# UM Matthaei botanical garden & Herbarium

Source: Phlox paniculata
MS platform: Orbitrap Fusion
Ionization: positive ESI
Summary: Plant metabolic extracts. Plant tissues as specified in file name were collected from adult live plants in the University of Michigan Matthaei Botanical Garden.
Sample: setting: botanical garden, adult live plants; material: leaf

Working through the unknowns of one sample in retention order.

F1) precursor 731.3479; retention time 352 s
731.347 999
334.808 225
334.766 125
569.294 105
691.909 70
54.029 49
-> Ion formula probably C35H55O16+. This ion alone may not settle the call.

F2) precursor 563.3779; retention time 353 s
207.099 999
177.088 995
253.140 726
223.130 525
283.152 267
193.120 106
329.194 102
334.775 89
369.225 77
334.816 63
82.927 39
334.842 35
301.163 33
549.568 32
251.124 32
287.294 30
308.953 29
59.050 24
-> Formula candidates: C27H56NaO10+ 0.28. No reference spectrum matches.

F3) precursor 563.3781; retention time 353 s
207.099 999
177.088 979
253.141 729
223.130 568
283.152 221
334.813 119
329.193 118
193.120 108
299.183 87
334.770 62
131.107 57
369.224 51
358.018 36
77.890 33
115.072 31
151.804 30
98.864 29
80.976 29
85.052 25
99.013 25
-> Fragments with one fitting formula: 131.107 C7H15O2+. Formula candidates: C27H56NaO10+ 0.10. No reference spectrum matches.

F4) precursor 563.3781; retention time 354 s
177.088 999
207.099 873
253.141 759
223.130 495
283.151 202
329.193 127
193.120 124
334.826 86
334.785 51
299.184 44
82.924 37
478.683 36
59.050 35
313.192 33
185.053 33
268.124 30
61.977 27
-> Formula candidates: C27H56NaO10+ 0.10. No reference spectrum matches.

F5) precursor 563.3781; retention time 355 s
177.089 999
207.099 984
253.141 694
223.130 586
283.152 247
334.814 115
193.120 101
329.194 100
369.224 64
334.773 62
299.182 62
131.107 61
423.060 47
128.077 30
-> Formula candidates: C27H56NaO10+ 0.23. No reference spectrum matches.

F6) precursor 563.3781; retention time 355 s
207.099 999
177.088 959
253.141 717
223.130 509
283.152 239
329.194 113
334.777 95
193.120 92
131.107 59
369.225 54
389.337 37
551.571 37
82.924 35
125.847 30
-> Fragments with one fitting formula: 131.107 C7H15O2+. Formula candidates: C27H56NaO10+ 0.12. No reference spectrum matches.

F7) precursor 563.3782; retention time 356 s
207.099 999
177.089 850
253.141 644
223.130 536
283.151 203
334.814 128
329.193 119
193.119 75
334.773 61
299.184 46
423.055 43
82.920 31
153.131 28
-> Formula candidates: C27H56NaO10+ 0.19. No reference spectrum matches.

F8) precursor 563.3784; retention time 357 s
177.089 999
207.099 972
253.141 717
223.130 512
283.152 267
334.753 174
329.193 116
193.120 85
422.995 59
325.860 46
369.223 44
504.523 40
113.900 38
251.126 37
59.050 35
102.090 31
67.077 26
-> Formula candidates: C27H56NaO10+ 0.09. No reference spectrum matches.

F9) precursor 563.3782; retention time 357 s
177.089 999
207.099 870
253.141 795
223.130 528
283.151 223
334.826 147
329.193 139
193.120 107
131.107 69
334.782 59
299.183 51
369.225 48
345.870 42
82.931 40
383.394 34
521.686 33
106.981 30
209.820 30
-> Fragments with one fitting formula: 131.107 C7H15O2+. Formula candidates: C27H56NaO10+ 0.11. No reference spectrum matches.

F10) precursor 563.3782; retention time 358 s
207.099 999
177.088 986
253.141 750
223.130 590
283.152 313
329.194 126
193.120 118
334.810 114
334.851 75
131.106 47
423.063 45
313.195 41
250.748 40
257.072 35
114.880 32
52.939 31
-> Formula candidates: C27H56NaO10+ 0.11. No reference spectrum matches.

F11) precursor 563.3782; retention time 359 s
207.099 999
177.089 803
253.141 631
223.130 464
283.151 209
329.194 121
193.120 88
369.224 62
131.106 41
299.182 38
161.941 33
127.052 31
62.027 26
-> Formula candidates: C27H56NaO10+ 0.09. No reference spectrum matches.

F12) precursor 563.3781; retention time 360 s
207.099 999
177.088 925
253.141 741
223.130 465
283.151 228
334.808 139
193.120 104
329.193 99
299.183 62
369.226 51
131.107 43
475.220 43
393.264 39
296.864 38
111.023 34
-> Formula candidates: C27H56NaO10+ 0.12. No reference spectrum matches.

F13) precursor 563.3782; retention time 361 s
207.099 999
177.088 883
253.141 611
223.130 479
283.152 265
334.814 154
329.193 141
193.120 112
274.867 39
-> Formula candidates: C27H56NaO10+ 0.18. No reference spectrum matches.

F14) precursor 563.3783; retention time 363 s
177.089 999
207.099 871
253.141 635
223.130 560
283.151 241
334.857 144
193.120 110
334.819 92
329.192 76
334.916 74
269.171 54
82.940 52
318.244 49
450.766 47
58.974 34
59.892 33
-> Formula candidates: C27H56NaO10+ 0.22. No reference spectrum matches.

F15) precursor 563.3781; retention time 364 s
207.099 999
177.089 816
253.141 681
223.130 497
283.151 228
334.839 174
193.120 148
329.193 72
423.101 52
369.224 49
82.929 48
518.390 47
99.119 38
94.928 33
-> Formula candidates: C27H56NaO10+ 0.27. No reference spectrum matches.

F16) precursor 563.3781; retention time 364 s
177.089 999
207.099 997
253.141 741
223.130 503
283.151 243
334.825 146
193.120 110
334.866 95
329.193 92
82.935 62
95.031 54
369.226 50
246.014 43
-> Formula candidates: C27H56NaO10+ 0.11. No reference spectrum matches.

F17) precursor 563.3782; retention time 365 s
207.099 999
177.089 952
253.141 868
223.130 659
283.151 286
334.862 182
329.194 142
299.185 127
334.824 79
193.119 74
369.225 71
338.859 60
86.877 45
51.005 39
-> Formula candidates: C27H56NaO10+ 0.26. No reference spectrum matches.

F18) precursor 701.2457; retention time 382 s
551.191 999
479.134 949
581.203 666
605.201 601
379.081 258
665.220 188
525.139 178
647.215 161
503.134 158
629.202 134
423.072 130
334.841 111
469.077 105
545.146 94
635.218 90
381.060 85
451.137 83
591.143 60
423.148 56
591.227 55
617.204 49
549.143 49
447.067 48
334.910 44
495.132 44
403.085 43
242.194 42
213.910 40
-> Neutral losses: 3 H2O to 647.215. Formula candidates: C33H38FN4O12+ 0.81. Top candidate: [M+H]+ of C33H37FN4O12. If C33H38FN4O12+: main product ions: 647.215 C33H32FN4O9+, 635.218 C32H32FN4O9+, 591.143 C30H24FN2O10+. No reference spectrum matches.

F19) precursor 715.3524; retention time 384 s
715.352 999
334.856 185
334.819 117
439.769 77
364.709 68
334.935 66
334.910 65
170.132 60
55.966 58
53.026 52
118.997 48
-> Ion formula probably C33H56NaO15+. This ion alone may not settle the call.
